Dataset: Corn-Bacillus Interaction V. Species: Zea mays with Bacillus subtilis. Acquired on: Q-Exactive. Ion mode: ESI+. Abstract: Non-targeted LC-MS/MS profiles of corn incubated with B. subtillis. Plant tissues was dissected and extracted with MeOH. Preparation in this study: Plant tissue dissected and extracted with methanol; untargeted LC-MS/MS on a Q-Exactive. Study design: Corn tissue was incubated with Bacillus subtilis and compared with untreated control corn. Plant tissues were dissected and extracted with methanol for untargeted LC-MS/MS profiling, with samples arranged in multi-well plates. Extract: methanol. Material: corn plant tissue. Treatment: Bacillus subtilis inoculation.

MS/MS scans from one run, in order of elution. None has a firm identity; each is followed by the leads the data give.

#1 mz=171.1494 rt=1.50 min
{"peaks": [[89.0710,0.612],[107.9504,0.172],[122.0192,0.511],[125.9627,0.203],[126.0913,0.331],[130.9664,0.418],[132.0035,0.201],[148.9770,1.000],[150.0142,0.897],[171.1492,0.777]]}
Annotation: Ion formula probably C9H19N2O+. May be an in-source fragment. Some main peaks are unassigned, so the spectrum may be mixed.

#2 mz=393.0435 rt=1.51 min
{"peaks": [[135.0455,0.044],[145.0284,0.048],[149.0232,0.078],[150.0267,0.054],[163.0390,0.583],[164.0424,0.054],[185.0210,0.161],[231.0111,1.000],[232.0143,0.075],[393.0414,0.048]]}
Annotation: Tentatively 2-O-Caffeoylhydroxycitric acid, O=C(O)CC(O)(C(=O)O)C(OC(=O)C=Cc1ccc(O)c(O)c1)C(=O)O (C15H14O11, [M+Na]+). Estimated probability 0.59.
Peak formulas, by exact mass: 393.0414: C15H14NaO11+ (precursor); 231.0111: C6H8NaO8+ loss of C9H6O3; 185.0210: C9H6NaO3+; 163.0390: C9H7O3+; 149.0232: C8H5O3+; 145.0284: C9H5O2+
Chance of each structure for C15H14O11 [M+Na]+: 2-O-Caffeoylhydroxycitric acid, O=C(O)CC(O)(C(=O)O)C(OC(=O)C=Cc1ccc(O)c(O)c1)C(=O)O (59%); none of these (41%)

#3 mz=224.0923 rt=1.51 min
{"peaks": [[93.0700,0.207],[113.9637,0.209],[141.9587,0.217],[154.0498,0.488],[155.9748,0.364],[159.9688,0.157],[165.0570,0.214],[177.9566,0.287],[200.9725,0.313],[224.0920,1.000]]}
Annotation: Ion formula probably C11H14NO4+.
